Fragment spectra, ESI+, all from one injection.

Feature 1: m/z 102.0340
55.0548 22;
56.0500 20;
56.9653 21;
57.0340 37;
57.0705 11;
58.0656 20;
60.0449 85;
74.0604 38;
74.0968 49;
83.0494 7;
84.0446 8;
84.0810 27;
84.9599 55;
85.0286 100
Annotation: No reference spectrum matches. No formula scored well. Eluted at 1.2 min.

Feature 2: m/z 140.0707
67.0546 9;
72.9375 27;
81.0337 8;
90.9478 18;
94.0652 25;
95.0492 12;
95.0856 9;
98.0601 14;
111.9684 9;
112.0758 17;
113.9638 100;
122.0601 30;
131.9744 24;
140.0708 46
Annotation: Likely formula C7H9NO2 ([M+H]+, ion C7H10NO2+). Some main peaks are unassigned, so the spectrum may be mixed. Eluted at 0.1 min.

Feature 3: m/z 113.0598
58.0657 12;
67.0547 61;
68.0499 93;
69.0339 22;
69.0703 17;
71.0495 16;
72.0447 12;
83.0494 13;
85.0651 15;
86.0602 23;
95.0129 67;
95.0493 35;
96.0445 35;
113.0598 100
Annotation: Composition C6H9O2+; not identified further. This ion alone may not settle the call. Eluted at 0.9 min.

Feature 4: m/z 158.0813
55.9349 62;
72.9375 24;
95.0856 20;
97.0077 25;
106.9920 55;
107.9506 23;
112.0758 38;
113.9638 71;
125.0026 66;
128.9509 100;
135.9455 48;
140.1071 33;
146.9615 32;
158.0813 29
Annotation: Likely formula C7H11NO3 ([M+H]+, ion C7H12NO3+). Some main peaks are unassigned, so the spectrum may be mixed. Eluted at 0.5 min.

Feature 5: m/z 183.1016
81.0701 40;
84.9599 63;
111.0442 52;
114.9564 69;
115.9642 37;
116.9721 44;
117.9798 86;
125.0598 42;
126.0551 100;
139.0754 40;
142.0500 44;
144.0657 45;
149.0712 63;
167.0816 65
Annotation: Ion formula probably C10H15O3+. Some main peaks are unassigned, so the spectrum may be mixed. Eluted at 0.7 min.

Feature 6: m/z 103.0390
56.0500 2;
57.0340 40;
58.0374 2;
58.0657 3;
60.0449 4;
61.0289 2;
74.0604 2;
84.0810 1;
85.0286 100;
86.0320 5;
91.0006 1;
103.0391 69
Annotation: Ion formula probably C4H7O3+. Eluted at 0.0 min.
Fragment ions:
- m/z 57.0340 C3H5O+ (CH2O2 lost)
- m/z 85.0286 C4H5O2+ (H2O lost)
- m/z 103.0391 precursor

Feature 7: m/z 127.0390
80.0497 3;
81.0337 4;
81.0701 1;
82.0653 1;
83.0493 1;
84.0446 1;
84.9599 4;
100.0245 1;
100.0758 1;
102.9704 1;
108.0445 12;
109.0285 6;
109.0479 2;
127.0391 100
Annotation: Composition C6H7O3+; not identified further. Eluted at 2.3 min.

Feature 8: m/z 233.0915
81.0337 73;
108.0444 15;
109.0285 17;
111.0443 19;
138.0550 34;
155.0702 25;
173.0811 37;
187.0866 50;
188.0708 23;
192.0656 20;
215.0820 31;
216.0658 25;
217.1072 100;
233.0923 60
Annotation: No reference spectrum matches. No formula scored well. Precursor loses NH3 to 216.0658, H2O to 215.0820, CH3NO to 188.0708, CH2O2 to 187.0866. Fragments with one fitting formula: 155.0702 C8H11O3+, 138.0550 C7H8NO2+, 111.0443 C6H7O2+, 109.0285 C6H5O2+, 108.0444 C6H6NO+, 81.0337 C5H5O+. Eluted at 0.4 min.

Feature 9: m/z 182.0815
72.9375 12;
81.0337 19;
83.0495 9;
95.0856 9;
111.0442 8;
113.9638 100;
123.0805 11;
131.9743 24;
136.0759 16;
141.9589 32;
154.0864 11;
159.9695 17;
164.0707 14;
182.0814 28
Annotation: Ion formula probably C9H12NO3+. Some main peaks are unassigned, so the spectrum may be mixed. Eluted at 1.6 min.

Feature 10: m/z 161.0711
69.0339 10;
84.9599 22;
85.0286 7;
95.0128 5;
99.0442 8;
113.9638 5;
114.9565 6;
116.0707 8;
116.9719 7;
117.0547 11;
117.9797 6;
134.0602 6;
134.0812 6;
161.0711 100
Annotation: Ion formula probably C9H9N2O+. Eluted at 0.3 min.

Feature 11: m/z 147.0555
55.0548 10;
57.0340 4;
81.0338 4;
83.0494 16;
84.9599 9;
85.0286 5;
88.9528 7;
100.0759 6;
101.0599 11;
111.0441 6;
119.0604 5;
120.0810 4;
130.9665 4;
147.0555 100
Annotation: Likely formula C8H6N2O ([M+H]+, ion C8H7N2O+). Eluted at 0.7 min.

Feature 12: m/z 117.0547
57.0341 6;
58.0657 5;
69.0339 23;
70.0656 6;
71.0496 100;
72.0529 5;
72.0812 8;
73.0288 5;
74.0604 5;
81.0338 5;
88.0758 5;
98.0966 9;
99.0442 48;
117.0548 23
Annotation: Likely formula C5H8O3 ([M+H]+, ion C5H9O3+). Eluted at 0.1 min.
Fragment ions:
- m/z 57.0341 C3H5O+ (C2H4O2 lost)
- m/z 69.0339 C4H5O+ (CH4O2 lost)
- m/z 71.0496 C4H7O+ (CH2O2 lost)
- m/z 73.0288 C3H5O2+ (C2H4O lost)
- m/z 81.0338 C5H5O+ (2 H2O lost)
- m/z 99.0442 C5H7O2+ (H2O lost)
- m/z 117.0548 precursor
Chance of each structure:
- 0.05 3,7-dioxabicyclo[4.1.0]heptan-5-ol, OC1COCC2OC12 as [M+H]+
- 0.04 2,5-Anhydro-xylitol, OCC1OCC(O)C1O as [M+H-H2O]+
- 0.04 2-(hydroxymethyl)-2,3-dihydrofuran-3-ol, OCC1OC=CC1O as [M+H]+
- 0.03 2,6-dioxabicyclo[3.2.0]heptan-4-ol, OC1COC2COC12 as [M+H]+
- 0.84 something else

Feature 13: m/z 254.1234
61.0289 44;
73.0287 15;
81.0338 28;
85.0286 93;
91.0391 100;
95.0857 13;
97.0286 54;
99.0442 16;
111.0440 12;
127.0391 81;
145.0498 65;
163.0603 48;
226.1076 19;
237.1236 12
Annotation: Likely formula C9H16O7 ([M+NH4]+, ion C9H20NO7+). Eluted at 0.9 min.
Fragment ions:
- m/z 61.0289 C2H5O2+ (C7H15NO5 lost)
- m/z 73.0287 C3H5O2+ (C6H15NO5 lost)
- m/z 81.0338 C5H5O+ (C4H15NO6 lost)
- m/z 85.0286 C4H5O2+ (C5H15NO5 lost)
- m/z 91.0391 C3H7O3+ (C6H13NO4 lost)
- m/z 95.0857 C7H11+ (C2H9NO7 lost)
- m/z 97.0286 C5H5O2+ (C4H15NO5 lost)
- m/z 99.0442 C5H7O2+ (C4H13NO5 lost)
- m/z 111.0440 C6H7O2+ (C3H13NO5 lost)
- m/z 127.0391 C6H7O3+ (C3H13NO4 lost)
- m/z 145.0498 C6H9O4+ (C3H11NO3 lost)
- m/z 163.0603 C6H11O5+ (C3H9NO2 lost)
Chance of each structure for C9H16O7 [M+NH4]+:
- 0.20 2-(hydroxymethyl)-6-(oxiran-2-ylmethoxy)oxane-3,4,5-triol, OCC1OC(OCC2CO2)C(O)C(O)C1O
- 0.06 OCC1OC(OC2CC2O)C(O)C(O)C1O
- 0.04 CC(=O)COC1OC(CO)C(O)C(O)C1O
- 0.70 something else

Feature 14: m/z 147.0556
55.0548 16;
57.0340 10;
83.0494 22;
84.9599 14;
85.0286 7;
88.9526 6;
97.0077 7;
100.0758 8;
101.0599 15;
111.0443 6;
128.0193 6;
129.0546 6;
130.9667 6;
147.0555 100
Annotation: Likely formula C8H6N2O ([M+H]+, ion C8H7N2O+). Eluted at 1.1 min.

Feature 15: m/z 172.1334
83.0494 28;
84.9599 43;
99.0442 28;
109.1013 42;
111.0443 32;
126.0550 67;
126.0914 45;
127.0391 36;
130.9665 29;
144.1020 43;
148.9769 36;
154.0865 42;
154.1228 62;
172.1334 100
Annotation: Composition C9H18NO2+; not identified further. Eluted at 0.4 min.
Fragment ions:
- m/z 83.0494 C5H7O+ (C4H11NO lost)
- m/z 99.0442 C5H7O2+ (C4H11N lost)
- m/z 109.1013 C8H13+ (CH5NO2 lost)
- m/z 126.0914 C7H12NO+ (C2H6O lost)
- m/z 144.1020 C7H14NO2+ (C2H4 lost)
- m/z 154.1228 C9H16NO+ (H2O lost)
- m/z 172.1334 precursor

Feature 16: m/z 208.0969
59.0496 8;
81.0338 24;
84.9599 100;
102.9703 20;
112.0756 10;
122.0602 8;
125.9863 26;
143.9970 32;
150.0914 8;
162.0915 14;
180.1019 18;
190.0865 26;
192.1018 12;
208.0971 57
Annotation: Composition C11H14NO3+; not identified further. Eluted at 2.3 min.

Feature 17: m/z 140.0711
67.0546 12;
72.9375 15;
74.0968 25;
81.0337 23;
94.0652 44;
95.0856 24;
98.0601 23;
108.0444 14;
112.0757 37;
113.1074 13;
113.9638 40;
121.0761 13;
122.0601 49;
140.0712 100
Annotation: Likely formula C7H9NO2 ([M+H]+, ion C7H10NO2+). Eluted at 2.3 min.
Fragment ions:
- m/z 67.0546 C5H7+ (C2H3NO2 lost)
- m/z 81.0337 C5H5O+ (C2H5NO lost)
- m/z 94.0652 C6H8N+ (CH2O2 lost)
- m/z 98.0601 C5H8NO+ (C2H2O lost)
- m/z 108.0444 C6H6NO+ (CH4O lost)
- m/z 112.0757 C6H10NO+ (CO lost)
- m/z 122.0601 C7H8NO+ (H2O lost)
- m/z 140.0712 precursor

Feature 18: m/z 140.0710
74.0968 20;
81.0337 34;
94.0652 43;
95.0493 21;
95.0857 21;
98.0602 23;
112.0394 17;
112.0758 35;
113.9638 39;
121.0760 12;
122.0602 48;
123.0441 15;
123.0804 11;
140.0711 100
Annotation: Likely formula C7H9NO2 ([M+H]+, ion C7H10NO2+). Eluted at 1.5 min.
Fragment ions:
- m/z 81.0337 C5H5O+ (C2H5NO lost)
- m/z 94.0652 C6H8N+ (CH2O2 lost)
- m/z 95.0493 C6H7O+ (CH3NO lost)
- m/z 98.0602 C5H8NO+ (C2H2O lost)
- m/z 112.0394 C5H6NO2+ (C2H4 lost)
- m/z 112.0758 C6H10NO+ (CO lost)
- m/z 122.0602 C7H8NO+ (H2O lost)
- m/z 123.0441 C7H7O2+ (NH3 lost)
- m/z 140.0711 precursor

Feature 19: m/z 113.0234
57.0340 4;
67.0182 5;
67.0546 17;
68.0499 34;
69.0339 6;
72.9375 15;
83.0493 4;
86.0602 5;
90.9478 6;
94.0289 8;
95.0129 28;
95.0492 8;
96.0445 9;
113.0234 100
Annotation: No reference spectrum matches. No formula scored well. Precursor loses H2O to 95.0129, CO2 to 69.0339, CH2O2 to 67.0182. Fragments with one fitting formula: 95.0129 C5H3O2+, 69.0339 C4H5O+, 67.0182 C4H3O+, 57.0340 C3H5O+. Eluted at 0.1 min.

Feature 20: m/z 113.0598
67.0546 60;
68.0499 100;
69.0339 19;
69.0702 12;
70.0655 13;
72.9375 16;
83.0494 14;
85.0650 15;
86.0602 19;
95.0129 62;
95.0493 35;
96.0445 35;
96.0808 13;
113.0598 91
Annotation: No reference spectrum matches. No formula scored well. Precursor loses H2O to 95.0493, CO to 85.0650, CH2O to 83.0494, CH2O2 to 67.0546. Fragments with one fitting formula: 95.0493 C6H7O+, 85.0650 C5H9O+, 83.0494 C5H7O+, 69.0702 C5H9+, 69.0339 C4H5O+, 68.0499 C4H6N+, 67.0546 C5H7+. Eluted at 0.2 min.

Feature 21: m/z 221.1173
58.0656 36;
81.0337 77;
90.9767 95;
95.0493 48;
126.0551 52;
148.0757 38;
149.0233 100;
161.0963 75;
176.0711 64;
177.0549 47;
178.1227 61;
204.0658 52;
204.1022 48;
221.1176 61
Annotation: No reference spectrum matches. No formula scored well. Precursor loses C2H4O2 to 161.0963. Fragments with one fitting formula: 95.0493 C6H7O+, 81.0337 C5H5O+, 58.0656 C3H8N+. Eluted at 0.8 min.

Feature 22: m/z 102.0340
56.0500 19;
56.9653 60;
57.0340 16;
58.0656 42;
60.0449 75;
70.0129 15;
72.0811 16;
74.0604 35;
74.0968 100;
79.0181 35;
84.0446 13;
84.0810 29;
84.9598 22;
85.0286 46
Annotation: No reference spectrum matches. No formula scored well. Eluted at 2.3 min.

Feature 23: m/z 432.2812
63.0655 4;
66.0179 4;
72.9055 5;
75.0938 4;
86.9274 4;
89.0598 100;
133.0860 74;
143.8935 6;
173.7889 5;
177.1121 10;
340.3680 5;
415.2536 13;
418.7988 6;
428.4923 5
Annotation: [M+NH4]+ of C18H38O10; best candidate, uncertain: Nonaethylene glycol, OCCOCCOCCOCCOCCOCCOCCOCCOCCO. Likely class: Organooxygen compounds. Eluted at 2.2 min.
Fragment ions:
- m/z 89.0598 C4H9O2+
- m/z 133.0860 C6H13O3+
- m/z 177.1121 C8H17O4+
- m/z 415.2536 C18H39O10+ (NH3 lost)
Chance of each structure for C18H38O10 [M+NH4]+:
- 0.63 Nonaethylene glycol, OCCOCCOCCOCCOCCOCCOCCOCCOCCO
- 0.37 something else

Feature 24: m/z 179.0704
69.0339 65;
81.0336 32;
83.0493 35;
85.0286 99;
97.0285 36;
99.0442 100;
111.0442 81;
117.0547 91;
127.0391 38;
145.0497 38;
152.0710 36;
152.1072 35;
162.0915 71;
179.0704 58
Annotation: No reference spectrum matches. Ranked ion formulas (unconfirmed): C10H11O3+, score 0.90. Assuming C10H11O3+: assigned ions: 127.0391 C6H7O3+, 111.0442 C6H7O2+, 99.0442 C5H7O2+, 97.0285 C5H5O2+, 85.0286 C4H5O2+, 83.0493 C5H7O+, 81.0336 C5H5O+, 69.0339 C4H5O+. Eluted at 0.6 min.

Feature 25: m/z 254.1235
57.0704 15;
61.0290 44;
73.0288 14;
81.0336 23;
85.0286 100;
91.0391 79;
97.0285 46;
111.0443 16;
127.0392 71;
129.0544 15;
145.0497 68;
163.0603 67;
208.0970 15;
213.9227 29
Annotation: Likely formula C9H16O7 ([M+NH4]+, ion C9H20NO7+). Eluted at 0.6 min.
Fragment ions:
- m/z 57.0704 C4H9+ (C5H11NO7 lost)
- m/z 61.0290 C2H5O2+ (C7H15NO5 lost)
- m/z 73.0288 C3H5O2+ (C6H15NO5 lost)
- m/z 81.0336 C5H5O+ (C4H15NO6 lost)
- m/z 85.0286 C4H5O2+ (C5H15NO5 lost)
- m/z 91.0391 C3H7O3+ (C6H13NO4 lost)
- m/z 97.0285 C5H5O2+ (C4H15NO5 lost)
- m/z 111.0443 C6H7O2+ (C3H13NO5 lost)
- m/z 127.0392 C6H7O3+ (C3H13NO4 lost)
- m/z 129.0544 C6H9O3+ (C3H11NO4 lost)
- m/z 145.0497 C6H9O4+ (C3H11NO3 lost)
- m/z 163.0603 C6H11O5+ (C3H9NO2 lost)
Chance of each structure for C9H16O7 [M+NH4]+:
- 0.20 2-(hydroxymethyl)-6-(oxiran-2-ylmethoxy)oxane-3,4,5-triol, OCC1OC(OCC2CO2)C(O)C(O)C1O
- 0.06 OCC1OC(OC2CC2O)C(O)C(O)C1O
- 0.04 CC(=O)COC1OC(CO)C(O)C(O)C1O
- 0.70 something else

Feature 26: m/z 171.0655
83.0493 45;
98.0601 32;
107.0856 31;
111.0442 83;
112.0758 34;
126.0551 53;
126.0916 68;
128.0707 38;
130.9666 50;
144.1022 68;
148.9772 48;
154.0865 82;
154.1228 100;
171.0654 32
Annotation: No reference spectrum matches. No formula scored well. Precursor loses C2H4O2 to 111.0442. Fragments with one fitting formula: 126.0551 C6H8NO2+, 111.0442 C6H7O2+, 98.0601 C5H8NO+, 83.0493 C5H7O+. Eluted at 0.2 min.

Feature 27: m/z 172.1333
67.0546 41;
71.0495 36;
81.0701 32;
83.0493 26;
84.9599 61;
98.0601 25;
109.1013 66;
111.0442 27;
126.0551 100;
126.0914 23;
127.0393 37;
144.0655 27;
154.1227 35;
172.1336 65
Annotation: Composition C9H18NO2+; not identified further. Eluted at 2.3 min.
Fragment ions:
- m/z 67.0546 C5H7+ (C4H11NO2 lost)
- m/z 71.0495 C4H7O+ (C5H11NO lost)
- m/z 81.0701 C6H9+ (C3H9NO2 lost)
- m/z 83.0493 C5H7O+ (C4H11NO lost)
- m/z 109.1013 C8H13+ (CH5NO2 lost)
- m/z 154.1227 C9H16NO+ (H2O lost)
- m/z 172.1336 precursor

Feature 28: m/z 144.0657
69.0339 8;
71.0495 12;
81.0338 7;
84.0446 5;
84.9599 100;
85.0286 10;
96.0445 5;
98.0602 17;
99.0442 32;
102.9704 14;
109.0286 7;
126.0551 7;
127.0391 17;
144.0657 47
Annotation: Composition C6H10NO3+; not identified further. Eluted at 1.3 min.

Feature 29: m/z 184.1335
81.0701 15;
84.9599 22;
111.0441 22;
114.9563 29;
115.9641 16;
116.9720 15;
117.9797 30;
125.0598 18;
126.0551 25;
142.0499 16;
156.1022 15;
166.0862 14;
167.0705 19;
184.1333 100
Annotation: Composition C10H18NO2+; not identified further. Eluted at 0.4 min.
Fragment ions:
- m/z 81.0701 C6H9+ (C4H9NO2 lost)
- m/z 111.0441 C6H7O2+ (C4H11N lost)
- m/z 125.0598 C7H9O2+ (C3H9N lost)
- m/z 126.0551 C6H8NO2+ (C4H10 lost)
- m/z 156.1022 C8H14NO2+ (C2H4 lost)
- m/z 184.1333 precursor

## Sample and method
Acquired on: Q Exactive
Run type: blank
Method: no injection blank
Tags: Human milk, Breastmilk
